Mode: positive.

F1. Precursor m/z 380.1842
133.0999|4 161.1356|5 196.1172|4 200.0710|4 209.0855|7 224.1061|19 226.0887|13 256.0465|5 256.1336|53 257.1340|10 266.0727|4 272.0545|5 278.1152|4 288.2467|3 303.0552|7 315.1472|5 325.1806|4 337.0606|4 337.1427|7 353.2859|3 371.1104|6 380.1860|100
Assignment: C21H27NNaO4+; most likely C21H27NO4 as [M+Na]+. No structure assigned. Class: Quinolines and derivatives. This scan alone may not settle the call. Elutes at 449 s.
Annotated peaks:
  200.0710 = C12H10NO2+
  226.0887 = C14H12NO2+
  278.1152 = C16H17NNaO2+
  337.1427 = C19H22NaO4+
  380.1860 = C21H27NNaO4+ precursor

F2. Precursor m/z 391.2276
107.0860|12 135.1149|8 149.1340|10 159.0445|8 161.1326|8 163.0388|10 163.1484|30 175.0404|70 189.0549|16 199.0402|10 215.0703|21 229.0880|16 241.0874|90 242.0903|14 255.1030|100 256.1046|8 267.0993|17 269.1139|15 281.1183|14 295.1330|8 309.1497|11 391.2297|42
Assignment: Tentative composition C26H31O3+. This scan alone may not settle the call. Elutes at 502 s.
Annotated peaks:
  107.0860 = C8H11+
  149.1340 = C11H17+
  159.0445 = C10H7O2+
  161.1326 = C12H17+
  163.0388 = C9H7O3+
  163.1484 = C12H19+
  175.0404 = C10H7O3+
  189.0549 = C11H9O3+
  199.0402 = C12H7O3+
  215.0703 = C13H11O3+
  229.0880 = C14H13O3+
  241.0874 = C15H13O3+
  255.1030 = C16H15O3+
  281.1183 = C18H17O3+
  295.1330 = C19H19O3+
  309.1497 = C20H21O3+
  391.2297 = C26H31O3+ precursor

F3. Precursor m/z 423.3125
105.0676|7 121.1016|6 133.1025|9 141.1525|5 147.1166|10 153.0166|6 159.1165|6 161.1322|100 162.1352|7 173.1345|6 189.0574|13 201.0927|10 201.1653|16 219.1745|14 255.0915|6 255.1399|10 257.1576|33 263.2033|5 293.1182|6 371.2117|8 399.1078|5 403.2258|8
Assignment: By mass alone: 133.1025 C10H13+, 121.1016 C9H13+. Elutes at 472 s.

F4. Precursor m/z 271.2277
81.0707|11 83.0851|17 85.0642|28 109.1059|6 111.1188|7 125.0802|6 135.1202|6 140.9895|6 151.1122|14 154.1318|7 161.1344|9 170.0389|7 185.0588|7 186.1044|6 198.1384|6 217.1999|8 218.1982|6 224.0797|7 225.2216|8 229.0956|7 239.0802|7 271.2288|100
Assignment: Tentative composition C16H31O3+. Elutes at 436 s.

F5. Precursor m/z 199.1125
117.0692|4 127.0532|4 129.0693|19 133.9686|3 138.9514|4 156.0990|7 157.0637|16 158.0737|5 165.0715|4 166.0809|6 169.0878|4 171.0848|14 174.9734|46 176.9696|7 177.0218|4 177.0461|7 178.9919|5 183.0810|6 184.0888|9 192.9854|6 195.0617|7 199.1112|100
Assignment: Ion formula C14H15O+; adduct and structure open. This scan alone may not settle the call. Elutes at 519 s.

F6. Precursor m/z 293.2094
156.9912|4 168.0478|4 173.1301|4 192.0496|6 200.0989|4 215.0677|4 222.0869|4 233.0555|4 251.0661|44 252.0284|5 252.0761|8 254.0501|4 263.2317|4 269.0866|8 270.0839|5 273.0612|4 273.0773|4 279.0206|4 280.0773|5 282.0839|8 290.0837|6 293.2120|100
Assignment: Tentative composition C18H29O3+. This scan alone may not settle the call. Elutes at 436 s.

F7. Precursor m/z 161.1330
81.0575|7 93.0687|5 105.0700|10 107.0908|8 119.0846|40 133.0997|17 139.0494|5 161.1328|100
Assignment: Ion formula C12H17+; adduct and structure open. This scan alone may not settle the call. Elutes at 518 s.
Annotated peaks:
  93.0687 = C7H9+
  105.0700 = C8H9+
  119.0846 = C9H11+
  161.1328 = C12H17+ precursor
Possible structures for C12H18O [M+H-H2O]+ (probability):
  1-ethenyl-2-methyl-5-prop-1-en-2-ylcyclohex-2-en-1-ol, C=CC1(O)CC(C(=C)C)CC=C1C 0.12
  CC1(C)C2CC=C(C3(O)CC3)C1C2 0.06
  3-(6,6-dimethyl-2-bicyclo[3.1.1]hept-2-enyl)prop-2-en-1-ol, CC1(C)C2CC=C(C=CCO)C1C2 0.03
  4,7-dimethyl-2,3,4,4a,5,6-hexahydronaphthalen-2-ol, CC1=CC2=CC(O)CC(C)C2CC1 0.03
  not listed 0.76

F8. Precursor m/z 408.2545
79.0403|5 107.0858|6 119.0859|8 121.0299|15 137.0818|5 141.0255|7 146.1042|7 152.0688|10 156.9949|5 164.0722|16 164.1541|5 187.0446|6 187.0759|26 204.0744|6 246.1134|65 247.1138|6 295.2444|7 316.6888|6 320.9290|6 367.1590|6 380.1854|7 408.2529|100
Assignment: By mass alone: 119.0859 C9H11+, 107.0858 C8H11+. Elutes at 524 s.

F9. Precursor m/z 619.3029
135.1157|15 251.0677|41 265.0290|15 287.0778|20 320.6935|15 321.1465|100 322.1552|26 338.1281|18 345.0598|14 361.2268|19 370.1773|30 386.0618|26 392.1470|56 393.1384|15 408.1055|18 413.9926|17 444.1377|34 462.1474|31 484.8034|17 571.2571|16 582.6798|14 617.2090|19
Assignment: Ion formula C38H44NaO6+; adduct and structure open. Another ion of the same compound would help confirm this. Much of the strong signal is not assigned to this ion. Elutes at 437 s.

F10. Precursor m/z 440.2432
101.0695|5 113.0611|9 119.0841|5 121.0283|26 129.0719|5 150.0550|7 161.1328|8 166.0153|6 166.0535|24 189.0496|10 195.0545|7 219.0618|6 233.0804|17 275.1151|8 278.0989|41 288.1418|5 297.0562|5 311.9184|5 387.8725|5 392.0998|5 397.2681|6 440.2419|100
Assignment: Tentative composition C26H34NO5+. This scan alone may not settle the call. Elutes at 455 s.

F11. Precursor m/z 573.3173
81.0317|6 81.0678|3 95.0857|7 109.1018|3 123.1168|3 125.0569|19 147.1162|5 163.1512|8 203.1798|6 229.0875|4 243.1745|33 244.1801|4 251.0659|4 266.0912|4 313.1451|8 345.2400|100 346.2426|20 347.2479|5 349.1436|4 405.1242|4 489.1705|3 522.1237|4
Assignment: Tentative composition C34H46NaO6+. Elutes at 485 s.
Annotated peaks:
  81.0317 = C3H6NaO+
  95.0857 = C7H11+
  125.0569 = C5H10NaO2+
  203.1798 = C15H23+
  313.1451 = C19H21O4+
  345.2400 = C20H34NaO3+

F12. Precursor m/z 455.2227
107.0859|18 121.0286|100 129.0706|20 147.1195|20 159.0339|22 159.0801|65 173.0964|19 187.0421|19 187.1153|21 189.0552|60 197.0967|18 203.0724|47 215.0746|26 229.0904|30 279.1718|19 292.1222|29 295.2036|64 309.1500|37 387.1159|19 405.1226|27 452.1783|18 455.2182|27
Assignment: By mass alone: 129.0706 C10H9+, 107.0859 C8H11+. Elutes at 475 s.

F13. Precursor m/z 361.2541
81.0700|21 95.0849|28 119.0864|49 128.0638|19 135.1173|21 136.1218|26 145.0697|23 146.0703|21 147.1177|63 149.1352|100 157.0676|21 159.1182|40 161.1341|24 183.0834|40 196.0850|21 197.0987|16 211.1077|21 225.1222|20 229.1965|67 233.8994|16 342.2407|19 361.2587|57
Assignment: By mass alone: 159.1182 C12H15+, 147.1177 C11H15+, 135.1173 C10H15+, 119.0864 C9H11+, 81.0700 C6H9+. Elutes at 503 s.

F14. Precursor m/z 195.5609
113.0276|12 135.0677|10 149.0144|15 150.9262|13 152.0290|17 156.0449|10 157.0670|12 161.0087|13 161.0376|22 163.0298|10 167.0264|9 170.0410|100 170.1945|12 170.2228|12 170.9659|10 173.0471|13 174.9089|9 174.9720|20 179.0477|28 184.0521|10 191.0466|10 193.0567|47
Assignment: No annotation. Elutes at 495 s.

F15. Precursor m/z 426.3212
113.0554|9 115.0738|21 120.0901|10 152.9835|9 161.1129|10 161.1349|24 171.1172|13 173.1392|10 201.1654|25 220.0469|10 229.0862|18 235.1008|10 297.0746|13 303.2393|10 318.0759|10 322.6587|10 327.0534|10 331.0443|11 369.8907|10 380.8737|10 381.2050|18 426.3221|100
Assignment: Tentative composition C24H44NO5+. Elutes at 459 s.

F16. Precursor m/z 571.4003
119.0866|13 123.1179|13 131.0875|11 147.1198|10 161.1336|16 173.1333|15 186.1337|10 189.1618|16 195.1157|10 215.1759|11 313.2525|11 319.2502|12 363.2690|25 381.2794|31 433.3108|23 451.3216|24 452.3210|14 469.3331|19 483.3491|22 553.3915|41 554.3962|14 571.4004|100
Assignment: Tentative composition C35H55O6+. Elutes at 438 s.
Annotated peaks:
  119.0866 = C9H11+
  123.1179 = C9H15+
  161.1336 = C12H17+
  173.1333 = C13H17+
  195.1157 = C15H15+
  313.2525 = C22H33O+
  319.2502 = C17H35O5+
  363.2690 = C26H35O+
  381.2794 = C26H37O2+
  451.3216 = C30H43O3+
  469.3331 = C30H45O4+
  483.3491 = C31H47O4+
  553.3915 = C35H53O5+
  571.4004 = C35H55O6+ precursor

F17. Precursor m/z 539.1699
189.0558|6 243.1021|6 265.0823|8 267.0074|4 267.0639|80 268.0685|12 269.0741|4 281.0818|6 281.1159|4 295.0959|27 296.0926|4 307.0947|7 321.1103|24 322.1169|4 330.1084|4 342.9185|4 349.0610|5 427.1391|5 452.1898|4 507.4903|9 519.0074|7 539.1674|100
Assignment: C30H28NaO8+; most likely C30H28O8 as [M+Na]+. No structure assigned. Elutes at 431 s.
Annotated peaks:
  189.0558 = C11H9O3+
  243.1021 = C15H15O3+
  265.0823 = C15H14NaO3+
  281.0818 = C17H13O4+
  539.1674 = C30H28NaO8+ precursor

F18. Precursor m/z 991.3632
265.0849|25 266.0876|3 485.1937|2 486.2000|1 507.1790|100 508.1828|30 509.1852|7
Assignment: Tentative composition C60H56NaO12+. Class: Coumarins and derivatives. Elutes at 463 s.

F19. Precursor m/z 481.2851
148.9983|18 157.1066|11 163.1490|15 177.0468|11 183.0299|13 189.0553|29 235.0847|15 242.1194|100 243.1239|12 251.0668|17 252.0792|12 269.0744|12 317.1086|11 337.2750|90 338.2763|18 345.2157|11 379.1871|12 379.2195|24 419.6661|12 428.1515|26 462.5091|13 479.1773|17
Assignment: By mass alone: 163.1490 C12H19+. Elutes at 484 s.

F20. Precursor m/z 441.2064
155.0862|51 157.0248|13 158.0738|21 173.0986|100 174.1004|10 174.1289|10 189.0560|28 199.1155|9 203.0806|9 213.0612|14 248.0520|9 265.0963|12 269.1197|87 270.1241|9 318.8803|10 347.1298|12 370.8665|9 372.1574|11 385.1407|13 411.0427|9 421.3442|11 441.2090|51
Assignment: By mass alone: 174.1289 C12H16N+, 155.0862 C12H11+. Elutes at 498 s.

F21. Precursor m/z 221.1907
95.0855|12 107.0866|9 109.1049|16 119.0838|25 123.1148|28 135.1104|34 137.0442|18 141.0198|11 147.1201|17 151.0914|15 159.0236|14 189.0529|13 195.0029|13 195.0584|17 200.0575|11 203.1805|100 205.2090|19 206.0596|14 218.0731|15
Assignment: Ion formula C15H25O+; adduct and structure open. Much of the strong signal is not assigned to this ion. Elutes at 515 s.

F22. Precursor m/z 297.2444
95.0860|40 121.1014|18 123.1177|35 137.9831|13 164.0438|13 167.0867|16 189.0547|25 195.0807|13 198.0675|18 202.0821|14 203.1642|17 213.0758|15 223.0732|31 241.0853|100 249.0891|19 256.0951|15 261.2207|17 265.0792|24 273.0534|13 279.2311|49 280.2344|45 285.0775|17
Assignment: Tentative composition C18H33O3+. This scan alone may not settle the call. Much of the strong signal is not assigned to this ion. Elutes at 475 s.

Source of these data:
Organism or sample type: Citrus sinensis
Mass spectrometer: maXis 4G
Study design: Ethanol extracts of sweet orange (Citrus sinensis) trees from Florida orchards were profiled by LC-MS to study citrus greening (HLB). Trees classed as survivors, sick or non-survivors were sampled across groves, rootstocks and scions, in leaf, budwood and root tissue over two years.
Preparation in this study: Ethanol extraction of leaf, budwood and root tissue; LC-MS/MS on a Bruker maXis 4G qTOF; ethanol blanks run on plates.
Strain: Parson Brown scion
Health: Sick
Disease rating: 3.5
Genotype: rootstock Sour Orange
Setting: orchard grove
Extract: ethanol
Material: Roots
Study: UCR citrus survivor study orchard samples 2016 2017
